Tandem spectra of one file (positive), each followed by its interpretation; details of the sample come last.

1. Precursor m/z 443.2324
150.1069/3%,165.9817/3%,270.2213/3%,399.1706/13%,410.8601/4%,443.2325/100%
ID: Ion formula probably C28H31N2O3+. Retention 606 s. Collision energy 35.

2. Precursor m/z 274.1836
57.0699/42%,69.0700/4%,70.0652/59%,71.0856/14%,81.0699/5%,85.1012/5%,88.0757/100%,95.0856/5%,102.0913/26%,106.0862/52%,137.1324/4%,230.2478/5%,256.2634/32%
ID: Formula candidates: C14H28NO2S+ (score 0.97, explains 87%). Top candidate: [M+H]+ of C14H27NO2S. Under C14H28NO2S+: fragments: 137.1324 C10H17+, 106.0862 C4H12NO2+, 102.0913 C5H12NO+, 95.0856 C7H11+, 88.0757 C4H10NO+, 85.1012 C6H13+, 81.0699 C6H9+, 71.0856 C5H11+, 70.0652 C4H8N+, 69.0700 C5H9+, 57.0699 C4H9+. The spectrum may be mixed. Retention 609 s. Collision energy 35.

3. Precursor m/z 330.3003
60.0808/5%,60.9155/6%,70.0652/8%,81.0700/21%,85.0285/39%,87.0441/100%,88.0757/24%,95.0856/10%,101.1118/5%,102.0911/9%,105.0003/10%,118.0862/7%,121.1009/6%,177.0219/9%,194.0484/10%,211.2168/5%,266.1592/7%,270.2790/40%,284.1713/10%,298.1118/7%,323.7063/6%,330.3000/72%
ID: Ion formula probably C19H40NO3+. Estimated probability 0.82. Retention 614 s. Collision energy 35.
Peaks: 60.0808 C3H10N+; 70.0652 C4H8N+; 81.0700 C6H9+; 85.0285 C4H5O2+; 87.0441 C4H7O2+; 88.0757 C4H10NO+; 95.0856 C7H11+; 102.0911 C5H12NO+; 118.0862 C5H12NO2+; 121.1009 C9H13+; 270.2790 C17H36NO+; 330.3000 precursor

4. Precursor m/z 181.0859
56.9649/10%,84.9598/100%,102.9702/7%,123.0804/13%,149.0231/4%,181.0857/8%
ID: Ion formula probably C10H13O3+. May be an in-source fragment. Some main peaks are unassigned, so the spectrum may be mixed. Retention 616 s. Collision energy 35.

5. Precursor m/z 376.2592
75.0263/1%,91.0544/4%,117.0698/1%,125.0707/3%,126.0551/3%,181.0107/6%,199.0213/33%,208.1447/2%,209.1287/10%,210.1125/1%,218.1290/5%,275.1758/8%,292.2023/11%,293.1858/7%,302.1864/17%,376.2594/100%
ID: Ion formula probably C21H34N3O3+. The call may need more than this one scan. Estimated probability 0.68. Retention 617 s. Collision energy 35.
Peaks: 91.0544 C7H7+; 117.0698 C9H9+; 125.0707 C6H9N2O+; 126.0551 C6H8NO2+; 208.1447 C11H18N3O+; 209.1287 C11H17N2O2+; 210.1125 C11H16NO3+; 218.1290 C12H16N3O+; 275.1758 C16H23N2O2+; 292.2023 C16H26N3O2+; 293.1858 C16H25N2O3+; 302.1864 C17H24N3O2+; 376.2594 precursor
Structure candidates for C21H33N3O3 [M+H]+, most likely first: CC(C)(C)C(=O)Nc1cc(NC(=O)C(C)(C)C)cc(NC(=O)C(C)(C)C)c1, p=33%; N-[3,5-bis(2-methylbutanoylamino)phenyl]-2-methylbutanamide, CCC(C)C(=O)Nc1cc(NC(=O)C(C)CC)cc(NC(=O)C(C)CC)c1, p=3%; other, p=64%

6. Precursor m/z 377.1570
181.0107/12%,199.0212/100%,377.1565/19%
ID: Ion formula probably C18H26NaO7+. Estimated probability 0.74. Retention 617 s. Collision energy 35.
Peaks: 181.0107 C6H6NaO5+; 199.0212 C6H8NaO6+; 377.1565 precursor
Structure candidates for C18H26O7 [M+Na]+, most likely first: Propofol .beta.-Glucuronide, CC(C)c1cccc(C(C)C)c1OC1OC(C(=O)O)C(O)C(O)C1O, p=18%; other, p=82%

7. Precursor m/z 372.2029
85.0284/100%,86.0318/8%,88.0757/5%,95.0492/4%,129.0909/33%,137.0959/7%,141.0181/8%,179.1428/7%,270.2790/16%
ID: Ion formula probably C18H30NO7+. Another ion of the same compound would help confirm this. Estimated probability 0.65. The spectrum may be mixed. Retention 617 s. Collision energy 35.
Peaks: 85.0284 C4H5O2+; 95.0492 C6H7O+; 129.0909 C7H13O2+; 137.0959 C9H13O+; 141.0181 C6H5O4+; 179.1428 C12H19O+

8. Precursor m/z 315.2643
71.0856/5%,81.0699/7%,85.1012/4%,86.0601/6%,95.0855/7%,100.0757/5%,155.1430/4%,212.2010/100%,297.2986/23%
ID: [M+H]+ of C17H34N2O3; best candidate, uncertain: 2-[3-(decanoylamino)propyl-dimethylazaniumyl]acetate, CCCCCCCCCC(=O)NCCC[N+](C)(C)CC(=O)[O-]. Likely class: Carboxylic acids and derivatives. Estimated probability 0.61. The spectrum may be mixed. Retention 620 s. Collision energy 35.
Peaks: 71.0856 C5H11+; 81.0699 C6H9+; 85.1012 C6H13+; 86.0601 C4H8NO+; 95.0855 C7H11+; 100.0757 C5H10NO+; 155.1430 C10H19O+; 212.2010 C13H26NO+
Structure candidates for C17H34N2O3 [M+H]+, most likely first: 2-[3-(decanoylamino)propyl-dimethylazaniumyl]acetate, CCCCCCCCCC(=O)NCCC[N+](C)(C)CC(=O)[O-], p=61%; other, p=39%

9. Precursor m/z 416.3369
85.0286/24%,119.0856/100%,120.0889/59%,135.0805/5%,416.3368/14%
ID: Ion formula probably C23H46NO5+. Another ion of the same compound would help confirm this. Estimated probability 0.56. The spectrum may be mixed. Retention 620 s. Collision energy 35.
Peaks: 85.0286 C4H5O2+; 119.0856 C9H11+; 135.0805 C9H11O+; 416.3368 precursor

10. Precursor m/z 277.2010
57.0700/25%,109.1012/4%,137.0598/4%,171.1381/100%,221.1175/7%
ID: [M+H]+ of C14H28O5; best candidate, uncertain: 2-[2-(2-hydroxyethoxy)ethoxy]ethyl octanoate, CCCCCCCC(=O)OCCOCCOCCO. Likely class: Fatty Acyls. Estimated probability 0.60. Retention 622 s. Collision energy 35.
Peaks: 57.0700 C4H9+; 109.1012 C8H13+; 137.0598 C8H9O2+; 171.1381 C10H19O2+
Structure candidates for C14H28O5 [M+H]+, most likely first: 2-[2-(2-hydroxyethoxy)ethoxy]ethyl octanoate, CCCCCCCC(=O)OCCOCCOCCO, p=60%; other, p=40%

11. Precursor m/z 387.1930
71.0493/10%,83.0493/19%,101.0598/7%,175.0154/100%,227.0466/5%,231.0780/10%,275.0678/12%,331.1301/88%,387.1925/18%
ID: Ion formula probably C21H27N2O5+. Retention 623 s. Collision energy 35.

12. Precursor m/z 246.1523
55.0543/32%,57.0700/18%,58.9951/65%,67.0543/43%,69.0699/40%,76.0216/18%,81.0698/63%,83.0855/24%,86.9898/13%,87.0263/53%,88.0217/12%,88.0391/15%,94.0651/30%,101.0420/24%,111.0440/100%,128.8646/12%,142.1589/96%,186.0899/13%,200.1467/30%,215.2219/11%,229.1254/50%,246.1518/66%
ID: [M+H]+ of C12H23NO2S; best candidate, uncertain: 2-octyl-1,3-thiazolidine-4-carboxylic acid, CCCCCCCCC1NC(C(=O)O)CS1. Likely class: Carboxylic acids and derivatives. Estimated probability 0.67. Retention 623 s. Collision energy 35.
Peaks: 55.0543 C4H7+; 57.0700 C4H9+; 58.9951 C2H3S+; 67.0543 C5H7+; 69.0699 C5H9+; 76.0216 C2H6NS+; 81.0698 C6H9+; 83.0855 C6H11+; 86.9898 C3H3OS+; 87.0263 C4H7S+; 88.0217 C3H6NS+; 88.0391 C3H6NO2+; 94.0651 C6H8N+; 101.0420 C5H9S+; 111.0440 C6H7O2+; 142.1589 C9H20N+; 200.1467 C11H22NS+; 229.1254 C12H21O2S+; 246.1518 precursor
Structure candidates for C12H23NO2S [M+H]+, most likely first: 2-octyl-1,3-thiazolidine-4-carboxylic acid, CCCCCCCCC1NC(C(=O)O)CS1, p=67%; other, p=33%

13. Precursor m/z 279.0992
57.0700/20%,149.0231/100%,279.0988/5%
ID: Formula candidates: C11H20O6P+ (score 0.73, explains 93%); C16H16NaO3+ (score 0.17, explains 100%). Top candidate: [M+H]+ of C11H19O6P. Under C11H20O6P+: peaks explained: 149.0231 C8H5O3+, 57.0700 C4H9+. Retention 624 s. Collision energy 35.

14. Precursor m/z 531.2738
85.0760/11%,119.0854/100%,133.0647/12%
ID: Formula candidates: C33H39O6+ (score 0.77, explains 89%); C25H43N2O8S+ (score 0.21, explains 100%). Under C33H39O6+: assigned ions: 133.0647 C9H9O+, 119.0854 C9H11+. Retention 624 s. Collision energy 35.

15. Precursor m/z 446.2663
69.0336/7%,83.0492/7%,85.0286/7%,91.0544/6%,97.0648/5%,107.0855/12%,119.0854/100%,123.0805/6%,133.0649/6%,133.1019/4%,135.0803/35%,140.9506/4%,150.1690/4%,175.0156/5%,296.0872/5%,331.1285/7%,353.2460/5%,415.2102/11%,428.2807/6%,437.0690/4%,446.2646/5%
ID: Formula candidates: C22H41NO6P+ (score 0.35, explains 72%). Low-mass fragments fit 135.0803 C9H11O+, 123.0805 C8H11O+, 119.0854 C9H11+, 107.0855 C8H11+, 97.0648 C6H9O+, 91.0544 C7H7+, 85.0286 C4H5O2+, 83.0492 C5H7O+, 69.0336 C4H5O+. Retention 624 s. Collision energy 35.

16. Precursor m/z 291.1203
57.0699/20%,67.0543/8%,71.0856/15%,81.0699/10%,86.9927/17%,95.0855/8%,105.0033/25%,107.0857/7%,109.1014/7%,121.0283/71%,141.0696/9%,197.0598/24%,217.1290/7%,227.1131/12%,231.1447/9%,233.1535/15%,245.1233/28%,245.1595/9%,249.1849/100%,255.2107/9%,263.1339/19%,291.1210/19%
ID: Low-mass fragments fit 141.0696 C11H9+, 109.1014 C8H13+, 107.0857 C8H11+, 95.0855 C7H11+, 81.0699 C6H9+, 71.0856 C5H11+, 67.0543 C5H7+, 57.0699 C4H9+. Retention 628 s. Collision energy 35.

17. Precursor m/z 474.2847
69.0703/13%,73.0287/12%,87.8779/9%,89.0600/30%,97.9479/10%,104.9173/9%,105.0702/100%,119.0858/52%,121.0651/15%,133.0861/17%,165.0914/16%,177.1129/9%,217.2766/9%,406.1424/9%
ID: Ion formula probably C27H40NO6+. Estimated probability 0.56. Retention 628 s. Collision energy 35.
Peaks: 69.0703 C5H9+; 73.0287 C3H5O2+; 105.0702 C8H9+; 119.0858 C9H11+; 121.0651 C8H9O+; 165.0914 C10H13O2+

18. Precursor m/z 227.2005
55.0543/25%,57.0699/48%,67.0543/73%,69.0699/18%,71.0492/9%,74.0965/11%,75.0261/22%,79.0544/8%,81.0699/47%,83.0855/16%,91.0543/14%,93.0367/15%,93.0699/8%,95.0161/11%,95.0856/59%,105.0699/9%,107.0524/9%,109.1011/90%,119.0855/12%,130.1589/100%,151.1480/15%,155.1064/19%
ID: Likely formula C14H26O2 ([M+H]+, ion C14H27O2+). Estimated probability 0.93. Retention 628 s. Collision energy 35.
Peaks: 55.0543 C4H7+; 57.0699 C4H9+; 67.0543 C5H7+; 69.0699 C5H9+; 71.0492 C4H7O+; 79.0544 C6H7+; 81.0699 C6H9+; 83.0855 C6H11+; 91.0543 C7H7+; 93.0699 C7H9+; 95.0856 C7H11+; 105.0699 C8H9+; 109.1011 C8H13+; 119.0855 C9H11+; 151.1480 C11H19+; 155.1064 C9H15O2+

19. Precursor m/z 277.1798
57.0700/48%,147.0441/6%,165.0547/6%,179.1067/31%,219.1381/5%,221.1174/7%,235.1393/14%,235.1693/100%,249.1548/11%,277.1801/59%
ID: Likely formula C17H24O3 ([M+H]+, ion C17H25O3+). Estimated probability 0.79. Retention 629 s. Collision energy 35.
Peaks: 57.0700 C4H9+; 147.0441 C9H7O2+; 165.0547 C9H9O3+; 179.1067 C11H15O2+; 219.1381 C14H19O2+; 221.1174 C13H17O3+; 235.1693 C15H23O2+; 277.1801 precursor
Structure candidates for C17H24O3 [M+H]+, most likely first: (2,6-ditert-butyl-4-formylphenyl) acetate, CC(=O)Oc1c(C(C)(C)C)cc(C=O)cc1C(C)(C)C, p=38%; (2,4-ditert-butyl-6-formylphenyl) acetate, CC(=O)Oc1c(C=O)cc(C(C)(C)C)cc1C(C)(C)C, p=5%; (3,6-ditert-butyl-2-formylphenyl) acetate, CC(=O)Oc1c(C(C)(C)C)ccc(C(C)(C)C)c1C=O, p=3%; CC(=O)OC=C1C=C(C(C)(C)C)C(=O)C(C(C)(C)C)=C1, p=3%; other, p=51%

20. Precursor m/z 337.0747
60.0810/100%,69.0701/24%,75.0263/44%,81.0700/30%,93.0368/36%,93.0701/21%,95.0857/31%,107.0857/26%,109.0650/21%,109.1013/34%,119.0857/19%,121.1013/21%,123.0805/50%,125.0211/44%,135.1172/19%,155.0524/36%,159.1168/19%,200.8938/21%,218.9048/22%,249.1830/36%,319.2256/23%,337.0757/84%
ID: Low-mass fragments fit 159.1168 C12H15+, 135.1172 C10H15+, 123.0805 C8H11O+, 121.1013 C9H13+, 119.0857 C9H11+, 109.1013 C8H13+, 109.0650 C7H9O+, 107.0857 C8H11+, 95.0857 C7H11+, 93.0701 C7H9+, 81.0700 C6H9+, 69.0701 C5H9+, 60.0810 C3H10N+. The spectrum may be mixed. Retention 629 s. Collision energy 35.

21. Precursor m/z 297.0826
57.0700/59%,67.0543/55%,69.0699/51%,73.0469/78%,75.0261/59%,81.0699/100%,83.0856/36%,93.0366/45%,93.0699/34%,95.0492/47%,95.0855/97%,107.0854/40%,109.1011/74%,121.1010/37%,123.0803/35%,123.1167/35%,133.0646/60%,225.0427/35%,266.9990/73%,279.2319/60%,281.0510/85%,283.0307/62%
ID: Low-mass fragments fit 123.0803 C8H11O+, 107.0854 C8H11+, 95.0855 C7H11+, 95.0492 C6H7O+, 93.0699 C7H9+, 83.0856 C6H11+, 81.0699 C6H9+, 69.0699 C5H9+, 67.0543 C5H7+, 57.0700 C4H9+. The spectrum may be mixed. Retention 630 s. Collision energy 35.

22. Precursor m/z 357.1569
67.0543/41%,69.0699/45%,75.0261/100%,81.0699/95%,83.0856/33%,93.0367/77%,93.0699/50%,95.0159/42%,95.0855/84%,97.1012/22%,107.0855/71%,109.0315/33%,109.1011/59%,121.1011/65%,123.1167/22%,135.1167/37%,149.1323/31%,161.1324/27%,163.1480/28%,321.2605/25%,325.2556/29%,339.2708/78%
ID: Low-mass fragments fit 163.1480 C12H19+, 161.1324 C12H17+, 149.1323 C11H17+, 135.1167 C10H15+, 123.1167 C9H15+, 121.1011 C9H13+, 109.1011 C8H13+, 107.0855 C8H11+, 97.1012 C7H13+, 95.0855 C7H11+, 93.0699 C7H9+, 83.0856 C6H11+, 81.0699 C6H9+, 69.0699 C5H9+, 67.0543 C5H7+. The spectrum may be mixed. Retention 631 s. Collision energy 35.

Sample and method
Instrument: Thermo Orbitrap ID-X tribrid
Run type: pooled QC
Run details: chromatography: Reversed phase; Thermo Accucore C18 (100 2.1mm, 2.6um); material: Blood (plasma)
Data set: Metabolomics of COVID patients
